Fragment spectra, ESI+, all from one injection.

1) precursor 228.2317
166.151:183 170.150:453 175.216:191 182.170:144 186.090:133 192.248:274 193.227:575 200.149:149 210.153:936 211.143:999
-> Best ion formula, uncertain: C14H30NO+. A better scan would help confirm this. Much of the strong signal is not assigned to this ion. Observed at 1116 s.

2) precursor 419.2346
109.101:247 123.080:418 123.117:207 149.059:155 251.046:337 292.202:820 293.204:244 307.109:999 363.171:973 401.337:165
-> C24H36O4P+; most likely C24H35O4P as [M+H]+. No structure assigned. A better scan would help confirm this. Estimated probability 0.86. Observed at 1118 s.

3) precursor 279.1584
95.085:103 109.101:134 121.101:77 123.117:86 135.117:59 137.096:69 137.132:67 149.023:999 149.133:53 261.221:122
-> C16H23O4+; most likely C16H22O4 as [M+H]+. No structure assigned. Likely class: Benzene and substituted derivatives. Estimated probability 0.96. Observed at 1125 s.
Candidates for C16H22O4 [M+H]+, with the chance of each: Dibutyl phthalate, CCCCOC(=O)c1ccccc1C(=O)OCCCC: 0.20; Diisobutyl phthalate, CC(C)COC(=O)c1ccccc1C(=O)OCC(C)C: 0.11; MEHP, CCCCC(CC)COC(=O)c1ccccc1C(=O)O: 0.06; Octyl hydrogen phthalate, CCCCCCCCOC(=O)c1ccccc1C(=O)O: 0.04; something else: 0.59

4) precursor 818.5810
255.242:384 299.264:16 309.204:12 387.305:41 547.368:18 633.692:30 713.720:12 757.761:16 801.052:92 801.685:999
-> Composition C40H84NO15+; not identified further. A better scan would help confirm this. Much of the strong signal is not assigned to this ion. Observed at 1126 s.

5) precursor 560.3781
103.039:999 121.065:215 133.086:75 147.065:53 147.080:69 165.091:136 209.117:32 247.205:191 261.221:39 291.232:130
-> [M+NH4]+ of C29H50O9; a weak lead is CCCCCCCCCc1ccc(OCCOCCOCCOCCOCCOCCOCC(=O)O)cc1 or something close to it. Estimated probability 0.50. Observed at 1128 s.
Candidates for C29H50O9 [M+NH4]+, with the chance of each: CCCCCCCCCc1ccc(OCCOCCOCCOCCOCCOCCOCC(=O)O)cc1: 0.13; CCC(C)CCC(CC)c1ccc(OCCOCCOCCOCCOCCOCCOCC(=O)O)cc1: 0.06; something else: 0.81

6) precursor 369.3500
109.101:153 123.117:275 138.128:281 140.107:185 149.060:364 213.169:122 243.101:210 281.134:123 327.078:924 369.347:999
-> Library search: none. Formula: undetermined. Fragments with one fitting formula: 138.128 C9H16N+, 109.101 C8H13+. Observed at 1129 s.

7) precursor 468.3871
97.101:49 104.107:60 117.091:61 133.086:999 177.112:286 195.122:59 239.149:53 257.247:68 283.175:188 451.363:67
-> C24H54NO7+; most likely C24H50O7 as [M+NH4]+. No structure assigned. Likely class: Organooxygen compounds. A better scan would help confirm this. Estimated probability 0.90. Observed at 1131 s.
Candidates for C24H50O7 [M+NH4]+, with the chance of each: Hexaethylene glycol monododecyl ether, CCCCCCCCCCCCOCCOCCOCCOCCOCCOCCO: 0.49; something else: 0.51

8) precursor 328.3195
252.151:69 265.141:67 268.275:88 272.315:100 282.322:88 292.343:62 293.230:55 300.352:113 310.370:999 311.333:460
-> Best ion formula, uncertain: C20H42NO2+. A better scan would help confirm this. Observed at 1133 s.

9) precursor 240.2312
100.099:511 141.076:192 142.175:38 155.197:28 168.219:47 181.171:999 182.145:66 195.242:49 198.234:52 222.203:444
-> Composition C15H30NO+; not identified further. A better scan would help confirm this. Much of the strong signal is not assigned to this ion. Observed at 1141 s.

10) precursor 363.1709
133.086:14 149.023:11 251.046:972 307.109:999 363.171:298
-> Assigned ions: 307.109 C16H20O4P+, 251.046 C12H12O4P+. Best ion formula, uncertain: C20H28O4P+. Likely class: Organic phosphoric acids and derivatives. Estimated probability 0.54. Observed at 1162 s.
Candidates for C20H27O4P [M+H]+, with the chance of each: bis(4-tert-butylphenyl) hydrogen phosphate, CC(C)(C)c1ccc(OP(=O)(O)Oc2ccc(C(C)(C)C)cc2)cc1: 0.23; bis(2-tert-butylphenyl) hydrogen phosphate, CC(C)(C)c1ccccc1OP(=O)(O)Oc1ccccc1C(C)(C)C: 0.08; something else: 0.69

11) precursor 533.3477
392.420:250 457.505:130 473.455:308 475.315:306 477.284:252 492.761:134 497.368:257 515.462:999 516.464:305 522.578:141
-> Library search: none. Formula: undetermined. Neutral losses: HCl to 497.368, C4H8 to 477.284. Observed at 1169 s.

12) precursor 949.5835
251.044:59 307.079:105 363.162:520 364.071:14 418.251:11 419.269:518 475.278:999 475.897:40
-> Best ion formula, uncertain: C56H87O8P2+. A better scan would help confirm this. Estimated probability 0.74. Observed at 1170 s.
Candidates for C28H43O4P [2M+H]+, with the chance of each: bis(2,4-ditert-butylphenyl) hydrogen phosphate, CC(C)(C)c1ccc(OP(=O)(O)Oc2ccc(C(C)(C)C)cc2C(C)(C)C)c(C(C)(C)C)c1: 0.29; bis(2,6-ditert-butylphenyl) hydrogen phosphate, CC(C)(C)c1cccc(C(C)(C)C)c1OP(=O)(O)Oc1c(C(C)(C)C)cccc1C(C)(C)C: 0.03; something else: 0.68

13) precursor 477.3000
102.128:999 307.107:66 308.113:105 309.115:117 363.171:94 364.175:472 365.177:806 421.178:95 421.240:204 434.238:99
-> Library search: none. Formula: undetermined. Neutral losses: C4H8 to 421.240. Fragments with one fitting formula: 102.128 C6H16N+. Observed at 1170 s.

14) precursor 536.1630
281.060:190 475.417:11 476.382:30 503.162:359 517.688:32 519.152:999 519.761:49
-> Reads as siloxane background ion. A better scan would help confirm this. Estimated probability 0.93. Observed at 1174 s.

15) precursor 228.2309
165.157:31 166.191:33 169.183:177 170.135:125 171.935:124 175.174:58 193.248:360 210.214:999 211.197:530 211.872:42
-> Best ion formula, uncertain: C14H30NO+. A better scan would help confirm this. Observed at 1183 s.

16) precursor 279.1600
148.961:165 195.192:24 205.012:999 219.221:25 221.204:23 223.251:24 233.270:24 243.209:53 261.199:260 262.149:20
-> Composition C16H23O4+; not identified further. A better scan would help confirm this. Much of the strong signal is not assigned to this ion. Observed at 1191 s.

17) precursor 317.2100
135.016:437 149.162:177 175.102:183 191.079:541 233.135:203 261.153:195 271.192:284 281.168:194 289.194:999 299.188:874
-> Composition C20H29O3+; not identified further. A better scan would help confirm this. Much of the strong signal is not assigned to this ion. Observed at 1197 s.

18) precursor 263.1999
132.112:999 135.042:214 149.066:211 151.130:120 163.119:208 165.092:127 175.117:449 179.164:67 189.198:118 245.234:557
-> Composition C17H27O2+; not identified further. A better scan would help confirm this. Much of the strong signal is not assigned to this ion. Observed at 1204 s.

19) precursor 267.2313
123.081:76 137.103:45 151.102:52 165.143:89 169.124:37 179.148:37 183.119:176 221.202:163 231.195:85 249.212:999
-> Composition C17H31O2+; not identified further. A better scan would help confirm this. Much of the strong signal is not assigned to this ion. Observed at 1207 s.

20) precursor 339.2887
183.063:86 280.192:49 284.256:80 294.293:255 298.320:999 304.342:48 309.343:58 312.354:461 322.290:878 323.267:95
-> Composition C21H39O3+; not identified further. A better scan would help confirm this. Much of the strong signal is not assigned to this ion. Observed at 1211 s.

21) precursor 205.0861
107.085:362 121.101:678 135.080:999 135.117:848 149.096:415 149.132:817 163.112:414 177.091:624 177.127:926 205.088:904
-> Composition C12H13O3+; not identified further. Observed at 1216 s.

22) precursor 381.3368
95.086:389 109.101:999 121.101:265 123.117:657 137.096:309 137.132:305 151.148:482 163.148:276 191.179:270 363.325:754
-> Fragments: 363.325 C24H43O2+, 123.117 C9H15+, 109.101 C8H13+. C24H45O3+; most likely C24H44O3 as [M+H]+. No structure assigned. Estimated probability 0.81. Observed at 1225 s.

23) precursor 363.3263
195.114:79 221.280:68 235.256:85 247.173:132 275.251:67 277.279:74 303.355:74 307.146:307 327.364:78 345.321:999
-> Best ion formula, uncertain: C24H43O2+. A better scan would help confirm this. Observed at 1231 s.

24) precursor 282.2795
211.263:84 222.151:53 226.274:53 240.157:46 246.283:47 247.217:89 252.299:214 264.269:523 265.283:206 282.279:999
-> Best ion formula, uncertain: C18H36NO+. Observed at 1232 s.

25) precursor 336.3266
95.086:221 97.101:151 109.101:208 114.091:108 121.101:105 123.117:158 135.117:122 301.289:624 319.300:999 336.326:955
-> Composition C22H42NO+; not identified further. Estimated probability 0.99. Observed at 1237 s.

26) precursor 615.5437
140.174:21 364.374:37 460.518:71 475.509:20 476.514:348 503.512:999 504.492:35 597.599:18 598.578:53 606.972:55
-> Reads as inorganic or metal-containing ion. A better scan would help confirm this. Estimated probability 0.78. Observed at 1239 s.

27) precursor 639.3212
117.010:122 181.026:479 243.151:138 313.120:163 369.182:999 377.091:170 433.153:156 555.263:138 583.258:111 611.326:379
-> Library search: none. Formula: undetermined. Neutral losses: CO to 611.326, C4H8 to 583.258. Observed at 1242 s.

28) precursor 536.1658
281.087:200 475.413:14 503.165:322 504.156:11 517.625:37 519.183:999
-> Reads as siloxane background ion. A better scan would help confirm this. Estimated probability 0.93. Observed at 1247 s.

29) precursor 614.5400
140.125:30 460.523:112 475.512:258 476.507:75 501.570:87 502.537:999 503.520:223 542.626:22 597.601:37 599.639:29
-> Reads as inorganic or metal-containing ion. A better scan would help confirm this. Estimated probability 0.70. Observed at 1258 s.

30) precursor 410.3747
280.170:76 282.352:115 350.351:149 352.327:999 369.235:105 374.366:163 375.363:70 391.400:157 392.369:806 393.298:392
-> Best ion formula, uncertain: C24H48N3O2+. A better scan would help confirm this. Observed at 1264 s.

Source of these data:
Source: Homo sapiens
MS platform: LTQ Orbitrap Velos
Sample: time: 12 h; treatment: icMERS-CoV infection; method: lipidomics LC-MS/MS, HSST3 column, positive mode; material: primary lung fibroblasts
Dataset: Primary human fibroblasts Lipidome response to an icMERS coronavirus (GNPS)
